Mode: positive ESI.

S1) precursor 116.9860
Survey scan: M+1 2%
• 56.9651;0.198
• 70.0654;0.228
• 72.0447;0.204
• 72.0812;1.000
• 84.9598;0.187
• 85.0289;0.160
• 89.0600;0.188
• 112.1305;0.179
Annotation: Likely inorganic or metal-containing ion. A better scan would help confirm this. Confidence 0.78. tR 35 s. Collision energy 35.

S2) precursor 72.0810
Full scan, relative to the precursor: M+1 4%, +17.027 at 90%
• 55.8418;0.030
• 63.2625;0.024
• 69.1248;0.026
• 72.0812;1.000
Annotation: Best ion formula, uncertain: C4H10N+. Another ion of the same compound would help confirm this. tR 35 s. Collision energy 35.

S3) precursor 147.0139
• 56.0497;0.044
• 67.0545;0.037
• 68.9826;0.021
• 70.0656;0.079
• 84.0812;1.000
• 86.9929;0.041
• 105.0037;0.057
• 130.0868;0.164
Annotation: No confident match or formula. The spectrum may be mixed. tR 35 s. Collision energy 35.

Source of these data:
Source: Vibrio cholerae
Instrument: Thermo Fusion Orbitrap
Study design: Vibrio cholerae wild type and mutants lacking (p)ppGpp synthesis/hydrolysis genes and/or dksA were profiled by untargeted metabolomics to understand increased beta-lactam sensitivity. Mutant metabolomes are compared with the wild type N16961 to find changes in cell wall and membrane metabolites.
Strain: N16961 background
Material: bacterial cells
Method: rp pos
This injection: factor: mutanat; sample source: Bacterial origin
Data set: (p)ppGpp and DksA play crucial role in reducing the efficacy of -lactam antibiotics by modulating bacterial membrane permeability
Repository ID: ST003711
